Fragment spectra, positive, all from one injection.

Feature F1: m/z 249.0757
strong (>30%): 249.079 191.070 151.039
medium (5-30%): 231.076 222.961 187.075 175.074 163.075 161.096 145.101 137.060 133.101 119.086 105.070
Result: Neutral losses: C3H2O3 to 163.075. Ranked ion formulas (unconfirmed): C13H13O5+ 0.88. Top candidate: [M+H]+ of C13H12O5. If C13H13O5+: main product ions: 191.070 C11H11O3+, 187.075 C12H11O2+, 163.075 C10H11O2+, 161.096 C11H13O+, 151.039 C8H7O3+, 137.060 C8H9O2+, 119.086 C9H11+, 105.070 C8H9+. Retention time: 2.0 min.

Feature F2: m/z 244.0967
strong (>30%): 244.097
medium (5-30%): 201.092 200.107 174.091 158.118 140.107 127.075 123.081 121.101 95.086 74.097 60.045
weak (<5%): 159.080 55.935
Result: Tentative composition C14H14NO3+. Confidence 0.83. Retention time: 2.0 min.
Peaks:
60.045 = C2H6NO+
159.080 = C11H11O+ (loss of C3H3NO2)
174.091 = C11H12NO+ (loss of C3H2O2)
200.107 = C13H14NO+ (loss of CO2)
201.092 = C13H13O2+ (loss of HNCO)
244.097 = C14H14NO3+ (precursor)

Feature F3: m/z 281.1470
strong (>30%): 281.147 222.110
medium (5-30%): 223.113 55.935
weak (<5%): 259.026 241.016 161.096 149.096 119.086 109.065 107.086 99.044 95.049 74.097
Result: Tentative composition C12H22N2NaO4+. Likely class: Carboxylic acids and derivatives. Confidence 0.82. Retention time: 2.0 min.
Peaks:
74.097 = C4H12N+
95.049 = C6H7O+
99.044 = C5H7O2+
107.086 = C8H11+
109.065 = C7H9O+
119.086 = C9H11+
161.096 = C11H13O+
222.110 = C10H17NNaO3+ (loss of C2H5NO)
281.147 = C12H22N2NaO4+ (precursor)
Structure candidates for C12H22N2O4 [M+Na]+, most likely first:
Lorbamate, CCCC(C)(COC(N)=O)COC(=O)NC1CC1 (0.19)
not listed (0.81)

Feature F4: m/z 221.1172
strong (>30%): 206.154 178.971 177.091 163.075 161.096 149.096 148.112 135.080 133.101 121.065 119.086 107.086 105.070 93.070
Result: The ion is C13H17O3+. Confidence 1.00. Retention time: 2.0 min.
Peaks:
93.070 = C7H9+
105.070 = C8H9+
107.086 = C8H11+
119.086 = C9H11+
121.065 = C8H9O+
161.096 = C11H13O+ (loss of C2H4O2)
163.075 = C10H11O2+ (loss of C3H6O)
177.091 = C11H13O2+ (loss of C2H4O)

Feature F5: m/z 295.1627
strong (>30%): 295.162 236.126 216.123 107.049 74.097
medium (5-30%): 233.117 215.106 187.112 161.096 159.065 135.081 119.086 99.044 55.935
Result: Tentative composition C13H24N2NaO4+. This ion alone may not settle the call. Confidence 0.86. Retention time: 2.0 min.
Peaks:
74.097 = C4H12N+
99.044 = C5H7O2+
107.049 = C7H7O+
119.086 = C9H11+
159.065 = C7H11O4+
161.096 = C11H13O+
216.123 = C10H18NO4+ (loss of C3H6NNa)
236.126 = C11H19NNaO3+ (loss of C2H5NO)
295.162 = C13H24N2NaO4+ (precursor)

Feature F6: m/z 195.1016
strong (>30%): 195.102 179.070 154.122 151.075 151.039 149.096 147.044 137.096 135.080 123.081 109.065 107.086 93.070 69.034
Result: The ion is C11H15O3+. Confidence 1.00. Retention time: 2.0 min.
Peaks:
69.034 = C4H5O+
93.070 = C7H9+
107.086 = C8H11+ (loss of C3H4O3)
109.065 = C7H9O+ (loss of C4H6O2)
137.096 = C9H13O+ (loss of C2H2O2)
147.044 = C9H7O2+ (loss of C2H8O)
151.039 = C8H7O3+ (loss of C3H8)
151.075 = C9H11O2+ (loss of C2H4O)
179.070 = C10H11O3+ (loss of CH4)
195.102 = C11H15O3+ (precursor)

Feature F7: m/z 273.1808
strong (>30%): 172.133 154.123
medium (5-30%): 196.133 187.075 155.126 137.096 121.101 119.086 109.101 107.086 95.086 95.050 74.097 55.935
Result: Tentative composition C13H25N2O4+. Confidence 0.56. Retention time: 2.0 min.
Peaks:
74.097 = C4H12N+
95.050 = C6H7O+
95.086 = C7H11+
107.086 = C8H11+
109.101 = C8H13+
119.086 = C9H11+
137.096 = C9H13O+
154.123 = C9H16NO+
172.133 = C9H18NO2+
196.133 = C11H18NO2+ (loss of C2H7NO2)

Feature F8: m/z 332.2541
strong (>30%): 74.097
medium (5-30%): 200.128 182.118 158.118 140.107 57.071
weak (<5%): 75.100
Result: Ranked ion formulas (unconfirmed): C16H34N3O4+ 0.81. Top candidate: [M+H]+ of C16H33N3O4. If C16H34N3O4+: main product ions: 200.128 C10H18NO3+, 182.118 C10H16NO2+, 158.118 C8H16NO2+, 140.107 C8H14NO+, 74.097 C4H12N+, 57.071 C4H9+. Retention time: 2.0 min.

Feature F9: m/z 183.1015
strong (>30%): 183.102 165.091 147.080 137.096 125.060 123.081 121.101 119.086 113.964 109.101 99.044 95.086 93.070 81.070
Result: Likely formula C10H14O3 ([M+H]+, ion C10H15O3+). Confidence 0.78. Retention time: 2.0 min.
Peaks:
81.070 = C6H9+
93.070 = C7H9+ (loss of C3H6O3)
95.086 = C7H11+ (loss of C3H4O3)
99.044 = C5H7O2+ (loss of C5H8O)
109.101 = C8H13+ (loss of C2H2O3)
119.086 = C9H11+ (loss of CH2O2 + H2O)
125.060 = C7H9O2+ (loss of C3H6O)
137.096 = C9H13O+ (loss of CH2O2)
165.091 = C10H13O2+ (loss of H2O)
183.102 = C10H15O3+ (precursor)

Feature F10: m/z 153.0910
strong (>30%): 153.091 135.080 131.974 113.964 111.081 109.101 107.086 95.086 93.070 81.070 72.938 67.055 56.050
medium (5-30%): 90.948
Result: The ion is C9H13O2+. Confidence 1.00. Retention time: 2.0 min.
Peaks:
67.055 = C5H7+ (loss of C4H6O2)
81.070 = C6H9+ (loss of C3H4O2)
93.070 = C7H9+ (loss of C2H4O2)
95.086 = C7H11+ (loss of C2H2O2)
107.086 = C8H11+ (loss of CH2O2)
109.101 = C8H13+ (loss of CO2)
111.081 = C7H11O+ (loss of C2H2O)
153.091 = C9H13O2+ (precursor)

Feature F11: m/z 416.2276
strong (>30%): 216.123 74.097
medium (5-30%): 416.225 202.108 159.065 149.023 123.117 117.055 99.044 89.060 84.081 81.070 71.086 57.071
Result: Tentative composition C20H34NO8+. Confidence 0.51. Retention time: 2.0 min.
Peaks:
57.071 = C4H9+
71.086 = C5H11+
74.097 = C4H12N+
81.070 = C6H9+
84.081 = C5H10N+
89.060 = C4H9O2+
99.044 = C5H7O2+
117.055 = C5H9O3+
123.117 = C9H15+
149.023 = C8H5O3+
159.065 = C7H11O4+
202.108 = C9H16NO4+
216.123 = C10H18NO4+
416.225 = C20H34NO8+ (precursor)

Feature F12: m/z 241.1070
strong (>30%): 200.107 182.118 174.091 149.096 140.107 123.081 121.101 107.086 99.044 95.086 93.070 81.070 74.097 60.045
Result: Likely formula C12H16O5 ([M+H]+, ion C12H17O5+). Confidence 0.85. Retention time: 2.1 min.
Peaks:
81.070 = C6H9+
93.070 = C7H9+
95.086 = C7H11+
99.044 = C5H7O2+
107.086 = C8H11+

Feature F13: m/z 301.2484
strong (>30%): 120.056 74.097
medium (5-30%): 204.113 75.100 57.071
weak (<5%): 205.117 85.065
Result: Tentative composition C16H33N2O3+. This spectrum alone may not be enough to confirm it. Confidence 0.72. Retention time: 2.1 min.
Peaks:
57.071 = C4H9+
74.097 = C4H12N+
85.065 = C5H9O+
Structure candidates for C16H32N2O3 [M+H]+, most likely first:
Lys-C10:0, CCCCCCCCCC(=O)NC(CCCCN)C(=O)O (0.48)
not listed (0.52)

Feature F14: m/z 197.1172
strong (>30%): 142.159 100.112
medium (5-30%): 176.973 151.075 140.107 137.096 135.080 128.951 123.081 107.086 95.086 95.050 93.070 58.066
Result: Likely formula C11H16O3 ([M+H]+, ion C11H17O3+). Much of the strong signal is not assigned to this ion. Retention time: 2.1 min.

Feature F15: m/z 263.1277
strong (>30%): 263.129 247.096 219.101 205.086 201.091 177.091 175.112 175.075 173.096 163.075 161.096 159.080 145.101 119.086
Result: The ion is C15H19O4+. Confidence 1.00. Retention time: 2.1 min.
Peaks:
119.086 = C9H11+
159.080 = C11H11O+
161.096 = C11H13O+
163.075 = C10H11O2+
173.096 = C12H13O+ (loss of C3H6O3)
175.075 = C11H11O2+ (loss of C4H8O2)
175.112 = C12H15O+ (loss of C3H4O3)
177.091 = C11H13O2+ (loss of C4H6O2)
201.091 = C13H13O2+ (loss of C2H6O2)
205.086 = C12H13O3+ (loss of C3H6O)
247.096 = C14H15O4+ (loss of CH4)
263.129 = C15H19O4+ (precursor)

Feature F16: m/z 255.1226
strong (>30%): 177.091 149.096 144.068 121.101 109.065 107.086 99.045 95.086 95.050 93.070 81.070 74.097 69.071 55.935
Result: Likely formula C13H18O5 ([M+H]+, ion C13H19O5+). Confidence 0.91. Retention time: 2.1 min.
Peaks:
69.071 = C5H9+
81.070 = C6H9+
93.070 = C7H9+
95.050 = C6H7O+
95.086 = C7H11+
99.045 = C5H7O2+
107.086 = C8H11+
109.065 = C7H9O+
177.091 = C11H13O2+ (loss of C2H6O3)

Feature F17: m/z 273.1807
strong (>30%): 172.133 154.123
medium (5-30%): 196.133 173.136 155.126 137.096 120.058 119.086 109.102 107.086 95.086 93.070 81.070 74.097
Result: Tentative composition C13H25N2O4+. Confidence 0.56. Retention time: 2.1 min.
Peaks:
74.097 = C4H12N+
81.070 = C6H9+
93.070 = C7H9+
95.086 = C7H11+
107.086 = C8H11+
109.102 = C8H13+
119.086 = C9H11+
120.058 = C8H8O+•
137.096 = C9H13O+
154.123 = C9H16NO+
172.133 = C9H18NO2+
196.133 = C11H18NO2+ (loss of C2H7NO2)

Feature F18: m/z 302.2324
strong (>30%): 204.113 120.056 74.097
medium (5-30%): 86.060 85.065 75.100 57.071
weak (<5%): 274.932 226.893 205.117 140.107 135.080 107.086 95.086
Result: Tentative composition C16H32NO4+. Confidence 0.79. Retention time: 2.1 min.
Peaks:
57.071 = C4H9+
85.065 = C5H9O+

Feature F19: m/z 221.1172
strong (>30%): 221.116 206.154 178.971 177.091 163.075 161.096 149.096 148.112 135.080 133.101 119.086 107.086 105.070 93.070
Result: The ion is C13H17O3+. Confidence 1.00. Retention time: 2.1 min.
Peaks:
93.070 = C7H9+
105.070 = C8H9+
107.086 = C8H11+
119.086 = C9H11+
161.096 = C11H13O+ (loss of C2H4O2)
163.075 = C10H11O2+ (loss of C3H6O)
177.091 = C11H13O2+ (loss of C2H4O)
221.116 = C13H17O3+ (precursor)

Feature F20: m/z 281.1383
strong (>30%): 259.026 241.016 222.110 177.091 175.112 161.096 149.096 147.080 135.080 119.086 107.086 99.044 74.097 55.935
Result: Neutral losses: C6H10O5 to 119.086. Fragments with one fitting formula: 161.096 C11H13O+, 119.086 C9H11+, 107.086 C8H11+, 99.044 C5H7O2+, 74.097 C4H12N+. Retention time: 2.1 min.

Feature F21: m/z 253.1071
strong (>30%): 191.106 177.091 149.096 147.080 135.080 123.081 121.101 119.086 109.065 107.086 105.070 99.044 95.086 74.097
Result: The ion is C13H17O5+. Confidence 0.99. Retention time: 2.1 min.
Peaks:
95.086 = C7H11+
99.044 = C5H7O2+
105.070 = C8H9+
107.086 = C8H11+
109.065 = C7H9O+
119.086 = C9H11+
177.091 = C11H13O2+ (loss of C2H4O3)
191.106 = C12H15O2+ (loss of CH2O3)

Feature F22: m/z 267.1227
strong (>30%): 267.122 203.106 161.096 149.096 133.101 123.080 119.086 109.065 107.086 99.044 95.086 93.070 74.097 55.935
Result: Likely formula C14H18O5 ([M+H]+, ion C14H19O5+). Confidence 0.83. Retention time: 2.1 min.
Peaks:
93.070 = C7H9+
95.086 = C7H11+
99.044 = C5H7O2+
107.086 = C8H11+
109.065 = C7H9O+
119.086 = C9H11+
161.096 = C11H13O+
267.122 = C14H19O5+ (precursor)

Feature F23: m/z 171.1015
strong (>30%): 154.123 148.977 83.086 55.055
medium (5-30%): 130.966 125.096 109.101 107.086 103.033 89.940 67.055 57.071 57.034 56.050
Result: Likely formula C9H14O3 ([M+H]+, ion C9H15O3+). Confidence 0.74. Retention time: 2.1 min.
Peaks:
55.055 = C4H7+
57.034 = C3H5O+
57.071 = C4H9+
67.055 = C5H7+
83.086 = C6H11+ (loss of C3H4O3)
107.086 = C8H11+ (loss of CH2O2 + H2O)
109.101 = C8H13+ (loss of CH2O3)
125.096 = C8H13O+ (loss of CH2O2)

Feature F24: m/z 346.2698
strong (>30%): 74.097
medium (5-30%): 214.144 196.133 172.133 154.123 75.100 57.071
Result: Fragments with one fitting formula: 172.133 C9H18NO2+, 154.123 C9H16NO+, 74.097 C4H12N+. Ranked ion formulas (unconfirmed): C17H36N3O4+ 0.48. Retention time: 2.1 min.

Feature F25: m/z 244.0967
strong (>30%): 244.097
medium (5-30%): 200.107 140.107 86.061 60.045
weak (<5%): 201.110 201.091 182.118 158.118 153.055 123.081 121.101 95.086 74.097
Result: Tentative composition C14H14NO3+. Confidence 0.83. Retention time: 2.1 min.
Peaks:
60.045 = C2H6NO+
86.061 = C4H8NO+
153.055 = C8H9O3+ (loss of C6H5N)
200.107 = C13H14NO+ (loss of CO2)
201.091 = C13H13O2+ (loss of HNCO)
244.097 = C14H14NO3+ (precursor)

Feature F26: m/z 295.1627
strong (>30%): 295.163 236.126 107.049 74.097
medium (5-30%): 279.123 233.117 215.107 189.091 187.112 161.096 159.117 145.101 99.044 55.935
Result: Tentative composition C13H24N2NaO4+. This ion alone may not settle the call. Confidence 0.66. Retention time: 2.2 min.
Peaks:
74.097 = C4H12N+
99.044 = C5H7O2+
107.049 = C7H7O+
161.096 = C11H13O+
189.091 = C12H13O2+
236.126 = C11H19NNaO3+ (loss of C2H5NO)
295.163 = C13H24N2NaO4+ (precursor)

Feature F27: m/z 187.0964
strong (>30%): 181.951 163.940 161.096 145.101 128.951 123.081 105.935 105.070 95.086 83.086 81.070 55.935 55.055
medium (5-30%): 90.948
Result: The ion is C9H15O4+. Much of the strong signal is not assigned to this ion. Retention time: 2.2 min.

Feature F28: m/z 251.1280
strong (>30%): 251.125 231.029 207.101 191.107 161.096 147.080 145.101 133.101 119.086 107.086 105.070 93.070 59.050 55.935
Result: Neutral losses: C2H4O2 to 191.107, C5H8O4 to 119.086, C6H10O4 to 105.070. Fragments with one fitting formula: 161.096 C11H13O+, 119.086 C9H11+, 107.086 C8H11+, 105.070 C8H9+, 93.070 C7H9+, 59.050 C3H7O+. Retention time: 2.2 min.

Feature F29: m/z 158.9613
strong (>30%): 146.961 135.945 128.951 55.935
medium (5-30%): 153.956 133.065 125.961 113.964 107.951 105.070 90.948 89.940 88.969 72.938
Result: Reads as inorganic or metal-containing ion. Confidence 0.80. Retention time: 2.2 min.

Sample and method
Source given for the study: environmental samples
Acquired on: Q Exactive HF
Preparation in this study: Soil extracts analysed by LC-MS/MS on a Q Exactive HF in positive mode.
Setting: forest
Material: forest soil
Method: positive mode LC-MS/MS, Q Exactive HF
Study: Tuebingen Forest Soil Meta-Metabolome
Tags: Soil, Meta-Metabolome
